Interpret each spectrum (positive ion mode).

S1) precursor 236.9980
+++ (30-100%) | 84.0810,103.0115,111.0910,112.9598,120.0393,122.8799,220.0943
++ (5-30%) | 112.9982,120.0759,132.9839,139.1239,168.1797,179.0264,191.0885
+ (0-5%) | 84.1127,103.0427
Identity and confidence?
Reads as inorganic or metal-containing ion. This scan alone may not settle the call. Observed at 1.7 min.

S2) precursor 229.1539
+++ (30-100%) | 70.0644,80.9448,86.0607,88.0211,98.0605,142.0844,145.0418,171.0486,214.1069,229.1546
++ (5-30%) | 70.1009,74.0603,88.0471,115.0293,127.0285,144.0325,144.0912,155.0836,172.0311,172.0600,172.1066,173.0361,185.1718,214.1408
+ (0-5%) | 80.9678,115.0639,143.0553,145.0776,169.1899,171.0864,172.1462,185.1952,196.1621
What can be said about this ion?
Best ion formula, uncertain: C11H21N2O3+. This scan alone may not settle the call. Much of the strong signal is not assigned to this ion. Observed at 1.7 min.

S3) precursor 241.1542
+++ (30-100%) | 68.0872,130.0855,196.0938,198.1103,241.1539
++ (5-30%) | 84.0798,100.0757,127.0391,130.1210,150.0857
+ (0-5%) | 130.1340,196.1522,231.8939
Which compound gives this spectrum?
Best ion formula, uncertain: C12H21N2O3+. Observed at 1.8 min.

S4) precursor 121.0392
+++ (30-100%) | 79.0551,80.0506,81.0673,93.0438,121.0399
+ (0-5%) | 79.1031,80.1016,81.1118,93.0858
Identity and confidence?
Ion formula C6H5N2O+; adduct and structure open. This scan alone may not settle the call. Much of the strong signal is not assigned to this ion. Observed at 1.8 min.

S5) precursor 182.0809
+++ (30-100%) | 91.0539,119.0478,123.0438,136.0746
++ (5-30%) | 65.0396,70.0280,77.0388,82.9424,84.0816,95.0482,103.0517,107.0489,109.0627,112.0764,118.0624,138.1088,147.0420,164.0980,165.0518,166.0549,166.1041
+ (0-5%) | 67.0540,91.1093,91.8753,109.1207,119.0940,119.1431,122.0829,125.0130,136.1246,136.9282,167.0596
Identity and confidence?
Likely Tyrosine, NC(Cc1ccc(O)cc1)C(=O)O (C9H11NO3, [M+H]+). Class: Carboxylic acids and derivatives. This scan alone may not settle the call. Observed at 1.8 min.
Assigned peaks: m/z 70.0280 C3H4NO+; m/z 77.0388 C6H5+ phenyl; m/z 84.0816 C5H10N+; m/z 91.0539 C7H7+ benzyl/tropylium; m/z 95.0482 C6H7O+; m/z 107.0489 C7H7O+ hydroxybenzyl; m/z 112.0764 C6H10NO+; m/z 123.0438 C7H7O2+; m/z 136.0746 C8H10NO+ tyrosine immonium
Ranked candidates for C9H11NO3 [M+H]+: Tyrosine, NC(Cc1ccc(O)cc1)C(=O)O (0.84); none of these (0.16)

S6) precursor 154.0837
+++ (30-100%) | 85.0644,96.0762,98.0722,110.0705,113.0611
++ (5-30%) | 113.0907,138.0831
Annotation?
Best ion formula, uncertain: C6H13NNaO2+. This scan alone may not settle the call. Observed at 2.0 min.
Assigned peaks: m/z 85.0644 C5H9O+
Ranked candidates for C6H13NO2 [M+Na]+: 4-(2-Hydroxyethyl)morpholine, OCCN1CCOCC1 (0.28); N-Methylvaline, CNC(C(=O)O)C(C)C (0.03); none of these (0.69)

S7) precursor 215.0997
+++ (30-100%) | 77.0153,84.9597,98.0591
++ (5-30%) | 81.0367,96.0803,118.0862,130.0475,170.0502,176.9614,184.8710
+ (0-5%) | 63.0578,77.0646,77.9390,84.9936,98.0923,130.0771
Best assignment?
Best ion formula, uncertain: C7H16N2NaO4+. This ion alone may not settle the call. Much of the strong signal is not assigned to this ion. Observed at 2.1 min.

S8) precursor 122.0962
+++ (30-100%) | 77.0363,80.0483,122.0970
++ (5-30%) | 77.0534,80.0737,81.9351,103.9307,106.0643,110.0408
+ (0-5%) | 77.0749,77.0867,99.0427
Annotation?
Ion formula C8H12N+; adduct and structure open. Observed at 2.1 min.

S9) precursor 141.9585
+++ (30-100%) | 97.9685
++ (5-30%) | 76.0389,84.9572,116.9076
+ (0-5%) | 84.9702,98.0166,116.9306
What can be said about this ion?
Reads as inorganic or metal-containing ion. Observed at 2.2 min.

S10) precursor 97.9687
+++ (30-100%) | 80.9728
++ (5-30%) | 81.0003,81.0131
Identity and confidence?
Reads as inorganic or metal-containing ion. This scan alone may not settle the call. Observed at 2.3 min.

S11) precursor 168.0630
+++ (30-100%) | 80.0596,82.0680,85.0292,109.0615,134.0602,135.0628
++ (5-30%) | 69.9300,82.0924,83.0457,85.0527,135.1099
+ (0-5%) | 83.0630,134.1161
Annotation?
Ion formula C6H11NNaO3+; adduct and structure open. This ion alone may not settle the call. Much of the strong signal is not assigned to this ion. Observed at 2.3 min.

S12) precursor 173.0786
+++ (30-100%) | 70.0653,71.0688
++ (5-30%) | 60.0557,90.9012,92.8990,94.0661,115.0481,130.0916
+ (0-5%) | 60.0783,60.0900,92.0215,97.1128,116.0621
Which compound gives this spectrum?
Reads as inorganic or metal-containing ion. This scan alone may not settle the call. Observed at 2.3 min.

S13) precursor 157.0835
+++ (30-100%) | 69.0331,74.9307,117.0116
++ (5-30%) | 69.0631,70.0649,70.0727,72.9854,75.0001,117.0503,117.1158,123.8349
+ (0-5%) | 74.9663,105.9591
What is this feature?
Reads as inorganic or metal-containing ion. This scan alone may not settle the call. Observed at 2.4 min.

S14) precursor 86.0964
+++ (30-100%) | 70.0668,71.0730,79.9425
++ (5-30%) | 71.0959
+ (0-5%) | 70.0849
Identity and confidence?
Ion formula C5H12N+; adduct and structure open. Observed at 2.5 min.

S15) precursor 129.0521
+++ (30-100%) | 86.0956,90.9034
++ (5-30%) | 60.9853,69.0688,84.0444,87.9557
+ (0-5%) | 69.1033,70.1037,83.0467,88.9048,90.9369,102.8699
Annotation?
Reads as inorganic or metal-containing ion. This scan alone may not settle the call. Observed at 2.5 min.

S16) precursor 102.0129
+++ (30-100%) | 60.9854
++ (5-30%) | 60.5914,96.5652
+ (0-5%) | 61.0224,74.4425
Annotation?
Reads as inorganic or metal-containing ion. This scan alone may not settle the call. Observed at 2.6 min.

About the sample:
Sample origin: Homo sapiens
MS platform: 6540 Q-TOF LC/MS
Study design: Human MAIT cells from healthy donors were stimulated for 16 h with cytokines (IL-12/IL-18), anti-CD3/CD28 antibodies or both, and compared with unstimulated cells. The study asks how TCR-dependent and TCR-independent stimulation change the intracellular metabolome.
Material: MAIT cells (CD161+ TCR Va7.2+), intracellular extract
Treatment: IL-12/IL-18 plus anti-CD3/CD28
Time: 16 h
Title: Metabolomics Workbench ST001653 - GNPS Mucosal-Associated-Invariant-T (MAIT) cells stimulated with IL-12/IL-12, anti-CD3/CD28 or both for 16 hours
